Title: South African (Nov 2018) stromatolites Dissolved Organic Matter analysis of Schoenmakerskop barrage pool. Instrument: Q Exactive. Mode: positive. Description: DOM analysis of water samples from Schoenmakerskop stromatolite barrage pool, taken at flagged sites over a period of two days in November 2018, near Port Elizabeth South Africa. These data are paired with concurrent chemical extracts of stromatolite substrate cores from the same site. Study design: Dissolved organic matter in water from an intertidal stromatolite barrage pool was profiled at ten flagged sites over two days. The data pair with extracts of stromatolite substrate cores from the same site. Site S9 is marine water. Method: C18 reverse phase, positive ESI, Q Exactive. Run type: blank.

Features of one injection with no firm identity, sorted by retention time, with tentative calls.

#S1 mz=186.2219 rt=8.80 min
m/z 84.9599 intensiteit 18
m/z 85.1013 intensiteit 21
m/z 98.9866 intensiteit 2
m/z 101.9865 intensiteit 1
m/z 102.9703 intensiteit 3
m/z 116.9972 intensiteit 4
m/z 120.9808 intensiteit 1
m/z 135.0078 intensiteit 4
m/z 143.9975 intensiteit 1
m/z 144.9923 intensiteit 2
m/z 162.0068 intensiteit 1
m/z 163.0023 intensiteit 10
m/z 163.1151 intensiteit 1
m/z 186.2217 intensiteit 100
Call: Ion formula C12H28N+; adduct and structure open.

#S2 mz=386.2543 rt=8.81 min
m/z 87.0442 intensiteit 35 [C4H7O2+]
m/z 89.0598 intensiteit 3
m/z 121.0648 intensiteit 31 [C8H9O+]
m/z 133.0862 intensiteit 3
m/z 163.0754 intensiteit 10 [C10H11O2+]
m/z 177.1275 intensiteit 50 [C12H17O+ (piece *Cc1cc(C)c(O)c(C(C)(C)C)c1)]
m/z 207.1017 intensiteit 100 [C12H15O3+]
m/z 219.1386 intensiteit 3
m/z 263.1642 intensiteit 19
m/z 313.1648 intensiteit 20 [C16H25O6+ (piece *c1cc(CCC(=O)OCCOCCOCCO)cc(C)c1O)]
Call: Likely Cc1cc(CCC(=O)OCCOCCOCCO)cc(C(C)(C)C)c1O (C20H32O6, [M+NH4]+). Likely class: Benzene and substituted derivatives.
Structure candidates for C20H32O6 [M+NH4]+, most likely first: Cc1cc(CCC(=O)OCCOCCOCCO)cc(C(C)(C)C)c1O: 80%; other: 20%

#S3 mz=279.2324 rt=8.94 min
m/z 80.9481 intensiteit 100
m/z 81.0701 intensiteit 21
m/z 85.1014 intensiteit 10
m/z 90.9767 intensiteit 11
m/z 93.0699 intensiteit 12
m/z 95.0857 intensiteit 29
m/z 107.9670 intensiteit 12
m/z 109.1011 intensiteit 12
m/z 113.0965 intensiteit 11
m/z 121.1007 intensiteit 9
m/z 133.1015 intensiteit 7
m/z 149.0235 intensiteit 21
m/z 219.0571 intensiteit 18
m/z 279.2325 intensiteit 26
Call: Ion formula C18H31O2+; adduct and structure open.

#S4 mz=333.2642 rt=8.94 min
m/z 81.0701 intensiteit 45 [C6H9+]
m/z 85.0649 intensiteit 14 [C5H9O+]
m/z 85.1013 intensiteit 18 [C6H13+]
m/z 95.0856 intensiteit 42 [C7H11+]
m/z 109.1011 intensiteit 31 [C8H13+]
m/z 113.0963 intensiteit 24 [C7H13O+]
m/z 121.1011 intensiteit 19 [C9H13+]
m/z 123.1171 intensiteit 17 [C9H15+]
m/z 127.1117 intensiteit 22 [C8H15O+]
m/z 133.1012 intensiteit 17 [C10H13+]
m/z 135.1168 intensiteit 19 [C10H15+]
m/z 147.1169 intensiteit 14 [C11H15+]
m/z 187.1330 intensiteit 17 [C10H19O3+]
m/z 279.2320 intensiteit 100 [C18H31O2+]
Call: Ion C18H37O5+, likely [M+H]+ of C18H36O5; structure open. Likely class: Fatty Acyls.
Structure candidates for C18H36O5 [M+H]+, most likely first: 9,11,12-trihydroxyoctadecanoic acid, CCCCCCC(O)C(O)CC(O)CCCCCCCC(=O)O: 9%; 10,11,12-trihydroxyoctadecanoic acid, CCCCCCC(O)C(O)C(O)CCCCCCCCC(=O)O: 6%; 9,10,12-trihydroxyoctadecanoic acid, CCCCCCC(O)CC(O)C(O)CCCCCCCC(=O)O: 5%; other: 80%

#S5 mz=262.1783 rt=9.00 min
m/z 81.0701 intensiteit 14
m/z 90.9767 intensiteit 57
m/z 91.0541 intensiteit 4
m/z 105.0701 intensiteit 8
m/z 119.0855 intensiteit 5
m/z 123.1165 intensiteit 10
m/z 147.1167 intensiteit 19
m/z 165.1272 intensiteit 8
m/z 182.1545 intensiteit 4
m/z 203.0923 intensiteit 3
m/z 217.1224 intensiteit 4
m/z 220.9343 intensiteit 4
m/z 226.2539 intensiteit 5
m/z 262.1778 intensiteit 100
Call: By mass alone: 165.1272 C11H17O+, 147.1167 C11H15+, 123.1165 C9H15+, 119.0855 C9H11+, 91.0541 C7H7+, 81.0701 C6H9+. No confident formula. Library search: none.

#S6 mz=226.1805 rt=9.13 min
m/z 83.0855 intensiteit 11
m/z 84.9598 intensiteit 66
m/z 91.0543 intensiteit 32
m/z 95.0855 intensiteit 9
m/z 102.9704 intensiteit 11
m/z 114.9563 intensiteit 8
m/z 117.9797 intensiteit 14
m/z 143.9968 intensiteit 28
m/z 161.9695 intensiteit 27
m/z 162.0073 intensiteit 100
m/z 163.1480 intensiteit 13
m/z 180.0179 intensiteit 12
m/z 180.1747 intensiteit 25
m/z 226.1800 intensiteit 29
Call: Tentative composition C13H24NO2+. Much of the strong signal is not assigned to this ion.

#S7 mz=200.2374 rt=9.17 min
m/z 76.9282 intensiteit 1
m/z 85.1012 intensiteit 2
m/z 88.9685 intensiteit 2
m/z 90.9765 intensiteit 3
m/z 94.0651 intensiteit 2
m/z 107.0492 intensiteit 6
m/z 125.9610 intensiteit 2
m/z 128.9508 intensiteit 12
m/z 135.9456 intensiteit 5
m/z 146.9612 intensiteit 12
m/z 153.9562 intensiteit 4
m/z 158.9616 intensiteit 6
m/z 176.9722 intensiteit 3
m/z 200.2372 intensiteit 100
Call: Tentative composition C13H30N+. The call may need more than this one scan.

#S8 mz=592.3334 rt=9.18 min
m/z 97.1013 intensiteit 17 [C7H13+]
m/z 125.0960 intensiteit 32 [C8H13O+]
m/z 143.0700 intensiteit 14 [C7H11O3+]
m/z 189.1119 intensiteit 33 [C9H17O4+]
m/z 199.0967 intensiteit 16 [C10H15O4+]
m/z 213.1121 intensiteit 22 [C11H17O4+]
m/z 227.1278 intensiteit 100 [C12H19O4+]
m/z 369.1908 intensiteit 16 [C19H29O7+]
m/z 387.2017 intensiteit 37 [C19H31O8+]
m/z 397.2219 intensiteit 16 [C21H33O7+]
m/z 401.2170 intensiteit 13 [C20H33O8+]
m/z 415.2328 intensiteit 23 [C21H35O8+]
m/z 539.2847 intensiteit 20 [C28H43O10+]
m/z 557.2945 intensiteit 18 [C28H45O11+]
Call: Tentative composition C28H50NO12+.

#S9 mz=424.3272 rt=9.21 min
m/z 81.0699 intensiteit 8 [C6H9+]
m/z 89.0597 intensiteit 8 [C4H9O2+]
m/z 90.9767 intensiteit 7
m/z 99.0804 intensiteit 32 [C6H11O+]
m/z 101.0961 intensiteit 7 [C6H13O+]
m/z 115.0753 intensiteit 36 [C6H11O2+]
m/z 117.0911 intensiteit 12 [C6H13O2+]
m/z 133.0858 intensiteit 6 [C6H13O3+]
m/z 157.1225 intensiteit 100 [C9H17O2+]
m/z 175.1336 intensiteit 7 [C9H19O3+]
m/z 215.1644 intensiteit 10 [C12H23O3+]
m/z 220.9358 intensiteit 5
m/z 339.1521 intensiteit 10
m/z 407.2986 intensiteit 12
Call: [M+NH4]+ of C21H42O7; best candidate, uncertain: C=CCOCC(C)OCC(C)OCC(C)OCC(C)OCC(C)OCC(C)O. Likely class: Organooxygen compounds.
Structure candidates for C21H42O7 [M+NH4]+, most likely first: C=CCOCC(C)OCC(C)OCC(C)OCC(C)OCC(C)OCC(C)O: 62%; other: 38%

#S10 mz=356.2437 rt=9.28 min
m/z 80.9477 intensiteit 5
m/z 93.0695 intensiteit 5 [C7H9+]
m/z 102.0913 intensiteit 16
m/z 109.9517 intensiteit 5
m/z 121.1015 intensiteit 7 [C9H13+]
m/z 135.0805 intensiteit 6 [C9H11O+]
m/z 153.0544 intensiteit 11 [C8H9O3+]
m/z 209.1173 intensiteit 85 [C12H17O3+]
m/z 220.9124 intensiteit 5
m/z 237.1122 intensiteit 100
m/z 255.1229 intensiteit 42 [C13H19O5+]
m/z 283.1754 intensiteit 7
m/z 293.1759 intensiteit 29
m/z 311.1860 intensiteit 63 [C17H27O5+]
Call: Ion C19H34NO5+, likely [M+NH4]+ of C19H30O5; structure open.

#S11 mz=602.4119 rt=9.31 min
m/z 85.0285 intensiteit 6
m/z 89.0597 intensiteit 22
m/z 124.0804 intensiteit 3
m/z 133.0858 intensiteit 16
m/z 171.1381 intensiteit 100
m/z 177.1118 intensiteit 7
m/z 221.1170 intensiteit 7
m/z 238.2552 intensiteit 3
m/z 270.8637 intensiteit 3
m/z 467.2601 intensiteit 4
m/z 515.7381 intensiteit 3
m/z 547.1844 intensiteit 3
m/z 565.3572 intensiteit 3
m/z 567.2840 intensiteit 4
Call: Formula candidates: C28H60NO12+ (64% of fragment height). The first would be C28H56O12 as [M+NH4]+. Under C28H60NO12+: assigned ions: 221.1170 C13H17O3+, 177.1118 C8H17O4+, 171.1381 C10H19O2+, 133.0858 C6H13O3+, 89.0597 C4H9O2+, 85.0285 C4H5O2+. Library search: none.

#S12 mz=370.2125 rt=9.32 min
m/z 81.0697 intensiteit 1
m/z 195.9702 intensiteit 1
m/z 208.1298 intensiteit 1
m/z 220.1310 intensiteit 22 [C11H19NNaO2+]
m/z 234.1463 intensiteit 5 [C12H21NNaO2+]
m/z 250.1414 intensiteit 1
m/z 316.2246 intensiteit 5
m/z 334.2354 intensiteit 100 [C18H33NNaO3+]
m/z 370.2122 intensiteit 29 [C18H34ClNNaO3+ precursor]
Call: Tentative composition C18H34ClNNaO3+.

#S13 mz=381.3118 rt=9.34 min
m/z 81.0701 intensiteit 21 [C6H9+]
m/z 93.0699 intensiteit 14 [C7H9+]
m/z 95.0856 intensiteit 19 [C7H11+]
m/z 121.1012 intensiteit 19 [C9H13+]
m/z 135.1168 intensiteit 16 [C10H15+]
m/z 145.1012 intensiteit 15 [C11H13+]
m/z 159.1169 intensiteit 18 [C12H15+]
m/z 311.2369 intensiteit 22
m/z 328.2636 intensiteit 29 [C22H34NO+]
m/z 329.2477 intensiteit 100
m/z 346.2742 intensiteit 45 [C22H36NO2+]
m/z 347.2582 intensiteit 17
m/z 364.2844 intensiteit 16 [C22H38NO3+]
m/z 381.3113 intensiteit 30 [C22H41N2O3+ precursor]
Call: Tentative composition C22H41N2O3+. The call may need more than this one scan.

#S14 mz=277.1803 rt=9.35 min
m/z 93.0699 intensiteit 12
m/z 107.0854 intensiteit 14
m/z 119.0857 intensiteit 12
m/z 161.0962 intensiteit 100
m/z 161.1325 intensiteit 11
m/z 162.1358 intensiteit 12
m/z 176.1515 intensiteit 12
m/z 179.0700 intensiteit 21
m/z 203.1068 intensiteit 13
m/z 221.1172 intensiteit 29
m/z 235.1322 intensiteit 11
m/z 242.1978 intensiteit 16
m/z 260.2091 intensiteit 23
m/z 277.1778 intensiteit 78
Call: Precursor loses C3H6 to 235.1322, C4H8 to 221.1172. Formula candidates: C17H25O3+ (72% of fragment height). Under C17H25O3+: peaks explained: 235.1322 C14H19O3+, 221.1172 C13H17O3+, 203.1068 C13H15O2+, 179.0700 C10H11O3+, 161.1325 C12H17+, 161.0962 C11H13O+, 119.0857 C9H11+, 107.0854 C8H11+, 93.0699 C7H9+. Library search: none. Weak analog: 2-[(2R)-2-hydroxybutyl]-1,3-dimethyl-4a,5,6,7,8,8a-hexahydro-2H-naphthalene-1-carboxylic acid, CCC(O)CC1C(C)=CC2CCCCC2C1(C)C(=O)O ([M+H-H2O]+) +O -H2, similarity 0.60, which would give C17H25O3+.

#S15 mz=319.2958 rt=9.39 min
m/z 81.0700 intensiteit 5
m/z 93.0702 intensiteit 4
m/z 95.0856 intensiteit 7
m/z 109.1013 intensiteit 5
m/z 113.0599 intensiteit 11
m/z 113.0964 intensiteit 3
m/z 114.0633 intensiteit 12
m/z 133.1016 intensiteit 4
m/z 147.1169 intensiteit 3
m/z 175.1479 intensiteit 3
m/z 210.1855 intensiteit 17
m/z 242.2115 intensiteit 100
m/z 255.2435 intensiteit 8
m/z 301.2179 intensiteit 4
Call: By mass alone: 113.0599 C6H9O2+, 109.1013 C8H13+, 95.0856 C7H11+, 81.0700 C6H9+. Formula candidates: C17H39N2O3+ (70% of fragment height). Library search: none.

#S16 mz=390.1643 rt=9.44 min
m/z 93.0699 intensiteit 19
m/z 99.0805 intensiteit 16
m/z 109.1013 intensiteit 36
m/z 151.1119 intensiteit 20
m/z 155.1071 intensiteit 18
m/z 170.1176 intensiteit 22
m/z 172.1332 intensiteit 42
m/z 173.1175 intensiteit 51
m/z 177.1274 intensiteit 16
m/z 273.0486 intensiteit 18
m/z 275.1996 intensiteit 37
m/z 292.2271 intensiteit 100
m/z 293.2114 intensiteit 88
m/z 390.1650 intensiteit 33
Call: By mass alone: 173.1175 C9H17O3+, 172.1332 C9H18NO2+, 170.1176 C9H16NO2+, 155.1071 C9H15O2+, 151.1119 C10H15O+, 109.1013 C8H13+, 99.0805 C6H11O+, 93.0699 C7H9+. No confident formula. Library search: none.

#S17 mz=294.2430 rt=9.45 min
m/z 81.0682 intensiteit 11
m/z 85.0994 intensiteit 19
m/z 95.0836 intensiteit 11
m/z 111.0784 intensiteit 24
m/z 113.0941 intensiteit 25
m/z 121.0991 intensiteit 10
m/z 133.0991 intensiteit 11
m/z 147.1169 intensiteit 20 [C11H15+]
m/z 149.0961 intensiteit 11 [C10H13O+]
m/z 165.1274 intensiteit 29 [C11H17O+]
m/z 182.1540 intensiteit 17 [C11H20NO+]
m/z 259.2058 intensiteit 13 [C18H27O+]
m/z 277.2163 intensiteit 100 [C18H29O2+]
m/z 294.2433 intensiteit 23 [C18H32NO2+ precursor]
Call: Ion formula C18H32NO2+; adduct and structure open. This scan alone may not settle the call.

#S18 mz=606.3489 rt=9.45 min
m/z 83.0858 intensiteit 24 [C6H11+]
m/z 97.1013 intensiteit 28 [C7H13+]
m/z 125.0962 intensiteit 44 [C8H13O+]
m/z 153.0910 intensiteit 16 [C9H13O2+]
m/z 175.0966 intensiteit 29 [C8H15O4+]
m/z 189.1120 intensiteit 48 [C9H17O4+]
m/z 213.1121 intensiteit 57 [C11H17O4+]
m/z 227.1279 intensiteit 100 [C12H19O4+]
m/z 383.2065 intensiteit 52 [C20H31O7+]
m/z 397.2224 intensiteit 33 [C21H33O7+]
m/z 401.2172 intensiteit 73 [C20H33O8+]
m/z 415.2323 intensiteit 32 [C21H35O8+]
m/z 553.2995 intensiteit 33 [C29H45O10+]
m/z 571.3111 intensiteit 32 [C29H47O11+]
Call: Tentative composition C29H52NO12+.

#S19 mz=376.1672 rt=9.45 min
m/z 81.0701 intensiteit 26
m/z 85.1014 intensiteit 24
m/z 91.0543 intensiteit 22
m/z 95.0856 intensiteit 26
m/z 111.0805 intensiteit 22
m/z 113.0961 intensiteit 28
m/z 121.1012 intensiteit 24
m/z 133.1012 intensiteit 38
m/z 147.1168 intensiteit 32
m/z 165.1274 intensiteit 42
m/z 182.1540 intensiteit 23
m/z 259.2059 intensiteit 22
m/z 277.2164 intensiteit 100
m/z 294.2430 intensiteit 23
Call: By mass alone: 165.1274 C11H17O+, 147.1168 C11H15+, 133.1012 C10H13+, 121.1012 C9H13+, 113.0961 C7H13O+, 111.0805 C7H11O+, 95.0856 C7H11+, 91.0543 C7H7+, 85.1014 C6H13+, 81.0701 C6H9+. Commonly read as 91.0543 (benzyl or tropylium), though other structures fit. No confident formula. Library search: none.

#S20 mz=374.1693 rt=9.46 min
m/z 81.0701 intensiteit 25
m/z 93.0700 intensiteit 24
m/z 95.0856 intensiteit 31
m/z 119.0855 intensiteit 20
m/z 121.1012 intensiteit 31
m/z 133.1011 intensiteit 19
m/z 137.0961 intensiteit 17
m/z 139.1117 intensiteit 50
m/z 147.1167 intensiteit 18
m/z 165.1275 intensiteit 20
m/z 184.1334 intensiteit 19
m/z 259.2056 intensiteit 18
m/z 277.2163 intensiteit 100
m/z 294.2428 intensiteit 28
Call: By mass alone: 165.1275 C11H17O+, 147.1167 C11H15+, 139.1117 C9H15O+, 137.0961 C9H13O+, 133.1011 C10H13+, 121.1012 C9H13+, 119.0855 C9H11+, 95.0856 C7H11+, 93.0700 C7H9+, 81.0701 C6H9+. Formula candidates: C18H33BrNO2+ (85% of fragment height). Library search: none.

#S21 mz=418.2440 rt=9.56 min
m/z 83.0492 intensiteit 11 [C5H7O+]
m/z 101.0598 intensiteit 16 [C5H9O2+]
m/z 111.0440 intensiteit 24 [C6H7O2+]
m/z 129.0546 intensiteit 38 [C6H9O3+]
m/z 147.0653 intensiteit 26 [C6H11O4+]
m/z 175.0155 intensiteit 33
m/z 183.1014 intensiteit 18 [C10H15O3+]
m/z 201.1120 intensiteit 72 [C10H17O4+]
m/z 255.1589 intensiteit 6 [C14H23O4+]
m/z 275.0682 intensiteit 11
m/z 329.1593 intensiteit 10 [C16H25O7+]
m/z 331.1304 intensiteit 100
m/z 387.1935 intensiteit 44
m/z 401.2169 intensiteit 28 [C20H33O8+]
Call: Ion formula C20H36NO8+; adduct and structure open.

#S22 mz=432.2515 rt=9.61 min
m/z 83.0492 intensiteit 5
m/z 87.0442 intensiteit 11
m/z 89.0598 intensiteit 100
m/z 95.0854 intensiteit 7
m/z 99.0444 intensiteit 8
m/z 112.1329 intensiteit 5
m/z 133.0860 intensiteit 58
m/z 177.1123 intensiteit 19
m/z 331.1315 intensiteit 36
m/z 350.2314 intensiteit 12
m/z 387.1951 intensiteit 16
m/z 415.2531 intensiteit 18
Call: By mass alone: 133.0860 C6H13O3+, 99.0444 C5H7O2+, 95.0854 C7H11+, 89.0598 C4H9O2+, 87.0442 C4H7O2+. Commonly read as 133.0860 (polyethylene glycol unit), 89.0598 (polyethylene glycol unit), though other structures fit. Formula candidates: C21H39NO6P+ (74% of fragment height). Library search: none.

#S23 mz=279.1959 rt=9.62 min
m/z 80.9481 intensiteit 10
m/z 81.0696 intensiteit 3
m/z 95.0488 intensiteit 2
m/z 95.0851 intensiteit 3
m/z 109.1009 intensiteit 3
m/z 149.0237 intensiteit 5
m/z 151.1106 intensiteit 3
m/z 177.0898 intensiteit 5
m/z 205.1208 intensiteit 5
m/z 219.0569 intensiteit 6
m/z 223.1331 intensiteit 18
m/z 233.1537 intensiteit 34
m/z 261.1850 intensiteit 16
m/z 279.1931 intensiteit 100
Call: Precursor loses H2O to 261.1850, C2H6O to 233.1537, C4H8 to 223.1331. Formula candidates: C17H27O3+ (55% of fragment height). Under C17H27O3+: main product ions: 261.1850 C17H25O2+, 233.1537 C15H21O2+, 223.1331 C13H19O3+, 109.1009 C8H13+, 95.0851 C7H11+, 95.0488 C6H7O+, 81.0696 C6H9+. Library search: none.

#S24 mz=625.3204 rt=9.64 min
m/z 80.0546 intensiteit 3
m/z 87.0441 intensiteit 5 [C4H7O2+]
m/z 89.0598 intensiteit 16 [C4H9O2+]
m/z 97.1014 intensiteit 3 [C7H13+]
m/z 102.0674 intensiteit 3
m/z 124.0811 intensiteit 4
m/z 125.0962 intensiteit 4 [C8H13O+]
m/z 133.0858 intensiteit 9 [C6H13O3+]
m/z 155.0990 intensiteit 2
m/z 177.1117 intensiteit 4 [C8H17O4+]
m/z 211.0940 intensiteit 17 [C9H16NaO4+]
m/z 227.1279 intensiteit 8 [C12H19O4+]
m/z 437.2148 intensiteit 19 [C21H34NaO8+]
m/z 625.3195 intensiteit 100 [C30H50NaO12+ precursor]
Call: Tentative composition C30H50NaO12+.

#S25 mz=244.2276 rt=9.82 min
m/z 81.0701 intensiteit 10 [C6H9+]
m/z 83.0857 intensiteit 10 [C6H11+]
m/z 85.1013 intensiteit 21 [C6H13+]
m/z 95.0856 intensiteit 35 [C7H11+]
m/z 97.1012 intensiteit 3
m/z 109.1013 intensiteit 23 [C8H13+]
m/z 123.1171 intensiteit 6 [C9H15+]
m/z 151.1480 intensiteit 5 [C11H19+]
m/z 183.1747 intensiteit 13 [C12H23O+]
m/z 191.1791 intensiteit 7 [C14H23+]
m/z 226.1800 intensiteit 3
m/z 226.2166 intensiteit 24 [C14H28NO+]
m/z 227.2007 intensiteit 100 [C14H27O2+]
m/z 244.2274 intensiteit 97 [C14H30NO2+ precursor]
Call: Tentatively N-lauroylethanolamine, CCCCCCCCCCCC(=O)NCCO or a related isomer (C14H29NO2, [M+H]+). Likely class: Organonitrogen compounds.
Structure candidates for C14H29NO2 [M+H]+, most likely first: N-lauroylethanolamine, CCCCCCCCCCCC(=O)NCCO: 51%; N-(3-hydroxypropyl)undecanamide, CCCCCCCCCCC(=O)NCCCO: 11%; 2-aminoethyl dodecanoate, CCCCCCCCCCCC(=O)OCCN: 5%; other: 33%

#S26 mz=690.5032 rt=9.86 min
m/z 80.0546 intensiteit 10
m/z 87.0442 intensiteit 16 [C4H7O2+]
m/z 89.0599 intensiteit 50 [C4H9O2+]
m/z 102.0675 intensiteit 9
m/z 117.0909 intensiteit 6 [C6H13O2+]
m/z 124.0810 intensiteit 6
m/z 133.0859 intensiteit 27 [C6H13O3+]
m/z 155.0990 intensiteit 4
m/z 177.1123 intensiteit 14 [C8H17O4+]
m/z 311.2946 intensiteit 5 [C20H39O2+]
m/z 447.3195 intensiteit 29
m/z 461.3368 intensiteit 4
m/z 475.3513 intensiteit 10
m/z 690.5029 intensiteit 100 [C33H72NO13+ precursor]
Call: Tentative composition C33H72NO13+. The call may need more than this one scan.
Structure candidates for C33H68O13 [M+NH4]+, most likely first: CCCCCCCCCOCCOCCOCCOCCOCCOCCOCCOCCOCCOCCOCCOCCO: 30%; other: 70%

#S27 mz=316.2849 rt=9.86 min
m/z 81.0702 intensiteit 3
m/z 87.0441 intensiteit 14 [C4H7O2+]
m/z 88.0758 intensiteit 100 [C4H10NO+]
m/z 95.0858 intensiteit 5 [C7H11+]
m/z 106.0863 intensiteit 66 [C4H12NO2+]
m/z 109.1012 intensiteit 4 [C8H13+]
m/z 116.0706 intensiteit 9 [C5H10NO2+]
m/z 149.1328 intensiteit 4
m/z 175.0968 intensiteit 4
m/z 255.2318 intensiteit 34 [C16H31O2+]
m/z 263.2019 intensiteit 4
m/z 281.2119 intensiteit 3
m/z 281.2422 intensiteit 4
m/z 316.2852 intensiteit 56 [C18H38NO3+ precursor]
Call: Ion C18H38NO3+, likely [M+H]+ of C18H37NO3; structure open. Likely class: Fatty Acyls.
Structure candidates for C18H37NO3 [M+H]+, most likely first: N,N-bis(2-hydroxyethyl)tetradecanamide, CCCCCCCCCCCCCC(=O)N(CCO)CCO: 30%; other: 70%

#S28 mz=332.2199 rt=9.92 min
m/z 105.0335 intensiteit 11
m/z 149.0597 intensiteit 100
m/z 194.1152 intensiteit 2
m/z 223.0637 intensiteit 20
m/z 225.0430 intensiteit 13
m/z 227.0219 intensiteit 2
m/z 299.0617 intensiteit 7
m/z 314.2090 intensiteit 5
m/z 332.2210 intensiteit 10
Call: Likely metal adduct ion.

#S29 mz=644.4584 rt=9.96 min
m/z 80.0546 intensiteit 3
m/z 87.0441 intensiteit 100 [C4H7O2+]
m/z 89.0597 intensiteit 17 [C4H9O2+]
m/z 99.0802 intensiteit 2
m/z 101.0962 intensiteit 3
m/z 102.0676 intensiteit 4
m/z 115.0752 intensiteit 6 [C6H11O2+]
m/z 117.0910 intensiteit 30 [C6H13O2+]
m/z 133.0858 intensiteit 12 [C6H13O3+]
m/z 175.1329 intensiteit 11 [C9H19O3+]
m/z 177.1118 intensiteit 3
m/z 203.1273 intensiteit 4 [C10H19O4+]
m/z 221.1394 intensiteit 2
m/z 233.1747 intensiteit 6 [C12H25O4+]
Call: Ion C31H66NO12+, likely [M+NH4]+ of C31H62O12; structure open.
